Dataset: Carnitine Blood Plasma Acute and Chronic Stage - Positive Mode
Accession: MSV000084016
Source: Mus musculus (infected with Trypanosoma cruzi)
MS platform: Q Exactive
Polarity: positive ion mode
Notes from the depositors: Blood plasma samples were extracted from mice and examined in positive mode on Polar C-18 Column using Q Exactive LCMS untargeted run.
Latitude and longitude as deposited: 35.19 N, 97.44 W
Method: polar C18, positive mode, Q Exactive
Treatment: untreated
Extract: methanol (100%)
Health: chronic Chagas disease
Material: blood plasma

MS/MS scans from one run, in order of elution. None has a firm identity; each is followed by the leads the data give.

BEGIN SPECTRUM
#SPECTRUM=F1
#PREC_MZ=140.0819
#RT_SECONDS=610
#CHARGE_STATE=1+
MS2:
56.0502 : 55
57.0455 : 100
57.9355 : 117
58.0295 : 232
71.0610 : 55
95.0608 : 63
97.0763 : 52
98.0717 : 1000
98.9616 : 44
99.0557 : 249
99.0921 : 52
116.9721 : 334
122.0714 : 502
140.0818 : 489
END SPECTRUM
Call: C6H10N3O+; most likely C6H9N3O as [M+H]+. No structure assigned.
Annotated peaks: 56.0502 = C3H6N+ (loss of C3H4N2O); 57.0455 = C2H5N2+ (loss of C4H5NO); 58.0295 = C2H4NO+ (loss of C4H6N2); 71.0610 = C3H7N2+ (loss of C3H3NO); 95.0608 = C5H7N2+ (loss of CH3NO); 97.0763 = C5H9N2+ (loss of HNCO); 98.0717 = C4H8N3+ (loss of C2H2O); 99.0557 = C4H7N2O+ (loss of C2H3N); 122.0714 = C6H8N3+ (loss of H2O); 140.0818 = precursor

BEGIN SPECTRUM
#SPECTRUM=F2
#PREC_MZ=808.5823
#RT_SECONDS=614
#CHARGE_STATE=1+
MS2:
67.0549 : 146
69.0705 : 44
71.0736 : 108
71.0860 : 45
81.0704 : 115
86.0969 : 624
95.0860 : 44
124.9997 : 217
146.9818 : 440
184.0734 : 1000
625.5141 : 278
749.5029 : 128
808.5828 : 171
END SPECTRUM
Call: Best ion formula, uncertain: C44H84NNaO8P+.
Annotated peaks: 67.0549 = C5H7+; 69.0705 = C5H9+; 71.0860 = C5H11+; 81.0704 = C6H9+; 86.0969 = C5H12N+; 95.0860 = C7H11+; 146.9818 = C2H5NaO4P+; 808.5828 = precursor

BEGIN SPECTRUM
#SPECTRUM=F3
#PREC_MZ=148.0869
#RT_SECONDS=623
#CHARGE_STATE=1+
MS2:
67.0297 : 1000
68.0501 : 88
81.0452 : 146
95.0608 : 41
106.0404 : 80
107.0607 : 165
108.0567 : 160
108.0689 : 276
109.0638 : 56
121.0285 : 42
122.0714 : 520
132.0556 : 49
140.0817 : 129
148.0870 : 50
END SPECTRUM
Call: Best ion formula, uncertain: C8H10N3+.
Annotated peaks: 67.0297 = C3H3N2+ (loss of C5H7N); 68.0501 = C4H6N+ (loss of C4H4N2); 81.0452 = C4H5N2+ (loss of C4H5N); 95.0608 = C5H7N2+ (loss of C3H3N); 106.0404 = C5H4N3+ (loss of C3H6); 107.0607 = C6H7N2+ (loss of C2H3N); 108.0567 = C5H6N3+ (loss of C3H4); 108.0689 = C6H8N2+•; 122.0714 = C6H8N3+ (loss of C2H2); 132.0556 = C7H6N3+ (loss of CH4); 148.0870 = precursor

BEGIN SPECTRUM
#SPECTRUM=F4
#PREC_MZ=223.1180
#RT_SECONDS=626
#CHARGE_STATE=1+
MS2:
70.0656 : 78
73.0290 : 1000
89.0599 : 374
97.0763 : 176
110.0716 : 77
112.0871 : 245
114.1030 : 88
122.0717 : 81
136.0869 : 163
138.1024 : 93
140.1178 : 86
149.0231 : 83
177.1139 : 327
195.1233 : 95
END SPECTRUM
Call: Likely 2-[2-[2-(2-hydroxyethoxy)ethoxy]ethoxy]ethyl formate, O=COCCOCCOCCOCCO (C9H18O6, [M+H]+).
Structure candidates for C9H18O6 [M+H]+, most likely first: 0.74 2-[2-[2-(2-hydroxyethoxy)ethoxy]ethoxy]ethyl formate, O=COCCOCCOCCOCCO; 0.26 something else
Annotated peaks: 73.0290 = C3H5O2+; 89.0599 = C4H9O2+; 195.1233 = C8H19O5+ (loss of CO)

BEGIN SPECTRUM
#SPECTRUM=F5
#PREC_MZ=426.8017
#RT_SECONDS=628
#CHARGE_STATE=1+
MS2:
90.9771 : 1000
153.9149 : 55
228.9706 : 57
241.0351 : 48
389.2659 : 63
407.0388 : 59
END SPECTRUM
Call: Likely inorganic or metal-containing ion.

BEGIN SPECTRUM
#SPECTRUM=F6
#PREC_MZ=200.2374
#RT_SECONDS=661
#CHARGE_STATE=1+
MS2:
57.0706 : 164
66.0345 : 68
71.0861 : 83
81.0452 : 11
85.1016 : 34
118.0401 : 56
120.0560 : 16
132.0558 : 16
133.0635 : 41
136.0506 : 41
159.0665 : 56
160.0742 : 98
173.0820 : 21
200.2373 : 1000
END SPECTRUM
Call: The ion is C13H30N+.

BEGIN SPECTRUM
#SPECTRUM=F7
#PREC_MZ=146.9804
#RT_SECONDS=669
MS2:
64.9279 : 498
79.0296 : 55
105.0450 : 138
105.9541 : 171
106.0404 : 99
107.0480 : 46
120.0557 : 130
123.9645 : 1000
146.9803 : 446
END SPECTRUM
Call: Likely magnesium adduct ion: MgC2H4N2O2Cl+.

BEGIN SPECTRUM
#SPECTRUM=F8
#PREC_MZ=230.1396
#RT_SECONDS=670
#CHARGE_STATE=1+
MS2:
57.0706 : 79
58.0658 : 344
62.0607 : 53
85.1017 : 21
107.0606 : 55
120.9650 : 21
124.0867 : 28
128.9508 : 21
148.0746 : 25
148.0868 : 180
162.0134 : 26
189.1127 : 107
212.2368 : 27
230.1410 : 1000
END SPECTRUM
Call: Best ion formula, uncertain: C12H16N5+. This scan alone may not settle the call.
Annotated peaks: 57.0706 = C4H9+; 58.0658 = C3H8N+; 85.1017 = C6H13+; 107.0606 = C6H7N2+; 124.0867 = C6H10N3+; 148.0868 = C8H10N3+ (loss of C4H6N2); 230.1410 = precursor

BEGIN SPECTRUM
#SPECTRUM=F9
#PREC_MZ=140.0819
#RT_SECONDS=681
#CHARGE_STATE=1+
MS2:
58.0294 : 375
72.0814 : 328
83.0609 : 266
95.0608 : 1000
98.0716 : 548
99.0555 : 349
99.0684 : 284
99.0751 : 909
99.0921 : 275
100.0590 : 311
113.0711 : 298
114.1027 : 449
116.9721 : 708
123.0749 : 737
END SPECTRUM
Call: Best ion formula, uncertain: C6H10N3O+.
Annotated peaks: 58.0294 = C2H4NO+ (loss of C4H6N2); 72.0814 = C4H10N+ (loss of C2N2O); 83.0609 = C4H7N2+ (loss of C2H3NO); 95.0608 = C5H7N2+ (loss of CH3NO); 98.0716 = C4H8N3+ (loss of C2H2O); 99.0555 = C4H7N2O+ (loss of C2H3N); 113.0711 = C5H9N2O+ (loss of HCN)

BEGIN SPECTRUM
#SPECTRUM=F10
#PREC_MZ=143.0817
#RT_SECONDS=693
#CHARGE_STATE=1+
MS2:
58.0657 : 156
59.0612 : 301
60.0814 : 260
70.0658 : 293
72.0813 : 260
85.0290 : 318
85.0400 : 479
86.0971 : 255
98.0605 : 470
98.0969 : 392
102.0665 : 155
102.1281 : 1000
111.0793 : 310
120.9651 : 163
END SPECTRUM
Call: The ion is C6H11N2O2+.
Annotated peaks: 58.0657 = C3H8N+ (loss of C3H3NO2); 59.0612 = C2H7N2+ (loss of C4H4O2); 60.0814 = C3H10N+ (loss of C3HNO2); 70.0658 = C4H8N+ (loss of C2H3NO2); 72.0813 = C4H10N+ (loss of C2HNO2); 85.0290 = C4H5O2+ (loss of C2H6N2); 85.0400 = C3H5N2O+ (loss of C3H6O); 98.0605 = C5H8NO+ (loss of CH3NO)

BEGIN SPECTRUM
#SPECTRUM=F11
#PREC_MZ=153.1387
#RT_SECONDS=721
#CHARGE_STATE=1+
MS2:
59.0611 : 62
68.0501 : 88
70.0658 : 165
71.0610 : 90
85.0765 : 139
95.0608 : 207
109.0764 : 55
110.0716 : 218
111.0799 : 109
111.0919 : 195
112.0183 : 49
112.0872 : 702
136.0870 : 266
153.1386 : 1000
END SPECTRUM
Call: The ion is C9H17N2+.

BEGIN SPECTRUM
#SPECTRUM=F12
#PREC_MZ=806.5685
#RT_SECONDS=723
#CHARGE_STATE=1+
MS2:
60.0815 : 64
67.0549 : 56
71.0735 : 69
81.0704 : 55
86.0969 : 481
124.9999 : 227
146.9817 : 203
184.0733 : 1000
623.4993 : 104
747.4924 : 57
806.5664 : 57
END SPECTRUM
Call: Likely the lipid PC 38:6 (C46H80NO8P, [M+H]+).
Annotated peaks: 60.0815 = C3H10N+; 67.0549 = C5H7+; 81.0704 = C6H9+; 86.0969 = C5H12N+; 124.9999 = C2H6O4P+; 184.0733 = C5H15NO4P+; 806.5664 = precursor

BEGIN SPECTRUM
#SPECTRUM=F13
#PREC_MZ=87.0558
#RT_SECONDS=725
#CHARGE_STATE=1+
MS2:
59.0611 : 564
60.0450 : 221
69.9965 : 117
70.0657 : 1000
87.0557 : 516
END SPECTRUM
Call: C3H7N2O+; most likely C3H6N2O as [M+H]+. No structure assigned.

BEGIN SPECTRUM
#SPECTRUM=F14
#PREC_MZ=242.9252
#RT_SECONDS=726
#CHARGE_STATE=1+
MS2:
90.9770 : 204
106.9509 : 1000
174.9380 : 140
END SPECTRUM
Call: Likely inorganic or metal-containing ion.

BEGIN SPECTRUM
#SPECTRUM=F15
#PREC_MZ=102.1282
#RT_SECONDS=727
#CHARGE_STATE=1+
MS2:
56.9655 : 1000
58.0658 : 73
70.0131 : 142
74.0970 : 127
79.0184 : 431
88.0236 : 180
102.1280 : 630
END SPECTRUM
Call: Best ion formula, uncertain: C6H16N+. This scan alone may not settle the call. Some main peaks are unassigned, so the spectrum may be mixed.

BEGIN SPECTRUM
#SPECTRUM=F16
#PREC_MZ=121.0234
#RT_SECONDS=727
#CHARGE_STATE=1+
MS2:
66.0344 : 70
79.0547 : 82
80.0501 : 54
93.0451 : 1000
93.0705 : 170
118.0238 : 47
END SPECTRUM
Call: Unassigned.

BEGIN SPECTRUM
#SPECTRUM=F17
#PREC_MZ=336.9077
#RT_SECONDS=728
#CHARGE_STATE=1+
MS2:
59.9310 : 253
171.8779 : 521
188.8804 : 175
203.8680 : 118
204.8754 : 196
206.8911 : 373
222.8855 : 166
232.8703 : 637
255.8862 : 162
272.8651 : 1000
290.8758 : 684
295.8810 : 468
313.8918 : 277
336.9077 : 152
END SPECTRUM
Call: Likely inorganic or metal-containing ion.

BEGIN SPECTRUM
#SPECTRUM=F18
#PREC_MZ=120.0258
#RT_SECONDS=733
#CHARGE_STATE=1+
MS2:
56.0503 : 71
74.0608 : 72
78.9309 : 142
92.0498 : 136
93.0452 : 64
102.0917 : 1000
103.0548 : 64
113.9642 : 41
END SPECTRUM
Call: Unassigned.

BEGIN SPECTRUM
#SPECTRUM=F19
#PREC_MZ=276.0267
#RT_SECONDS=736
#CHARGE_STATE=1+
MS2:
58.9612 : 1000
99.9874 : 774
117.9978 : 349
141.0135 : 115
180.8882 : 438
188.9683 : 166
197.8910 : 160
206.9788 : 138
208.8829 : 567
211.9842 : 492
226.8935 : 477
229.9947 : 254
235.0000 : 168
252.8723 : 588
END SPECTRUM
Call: Likely inorganic or metal-containing ion.

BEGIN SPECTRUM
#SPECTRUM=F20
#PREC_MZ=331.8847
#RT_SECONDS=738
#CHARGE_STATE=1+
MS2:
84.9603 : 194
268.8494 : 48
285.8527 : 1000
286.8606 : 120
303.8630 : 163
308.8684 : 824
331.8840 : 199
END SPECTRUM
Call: Likely inorganic or metal-containing ion.

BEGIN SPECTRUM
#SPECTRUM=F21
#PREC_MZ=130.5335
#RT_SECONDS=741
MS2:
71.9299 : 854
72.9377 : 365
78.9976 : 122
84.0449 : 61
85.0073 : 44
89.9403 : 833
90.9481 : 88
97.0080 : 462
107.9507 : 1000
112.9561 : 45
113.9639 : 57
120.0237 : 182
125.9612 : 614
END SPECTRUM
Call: Likely inorganic or metal-containing ion.

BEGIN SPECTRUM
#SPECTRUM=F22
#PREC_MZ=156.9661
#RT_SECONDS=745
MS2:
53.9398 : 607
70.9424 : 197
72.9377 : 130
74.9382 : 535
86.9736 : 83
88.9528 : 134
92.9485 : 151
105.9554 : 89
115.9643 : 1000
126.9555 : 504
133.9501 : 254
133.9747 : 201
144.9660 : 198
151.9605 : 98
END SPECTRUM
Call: Likely inorganic or metal-containing ion.

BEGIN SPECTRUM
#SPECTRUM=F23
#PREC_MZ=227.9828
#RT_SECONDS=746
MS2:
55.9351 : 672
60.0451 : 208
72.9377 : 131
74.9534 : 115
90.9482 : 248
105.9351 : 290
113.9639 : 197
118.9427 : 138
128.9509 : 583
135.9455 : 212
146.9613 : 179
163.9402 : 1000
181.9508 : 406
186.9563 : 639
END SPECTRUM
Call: Likely inorganic or metal-containing ion.

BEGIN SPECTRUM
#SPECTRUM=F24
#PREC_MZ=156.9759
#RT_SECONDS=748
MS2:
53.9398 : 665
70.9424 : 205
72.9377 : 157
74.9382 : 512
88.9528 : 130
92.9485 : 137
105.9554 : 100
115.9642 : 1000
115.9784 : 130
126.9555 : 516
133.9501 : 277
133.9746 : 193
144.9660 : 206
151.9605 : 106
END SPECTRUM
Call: Likely inorganic or metal-containing ion.

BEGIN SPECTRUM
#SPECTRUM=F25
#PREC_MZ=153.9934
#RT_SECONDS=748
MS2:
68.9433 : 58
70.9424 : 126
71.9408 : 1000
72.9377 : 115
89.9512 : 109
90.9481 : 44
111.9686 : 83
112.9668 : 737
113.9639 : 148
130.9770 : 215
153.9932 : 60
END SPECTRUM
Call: Likely inorganic or metal-containing ion.
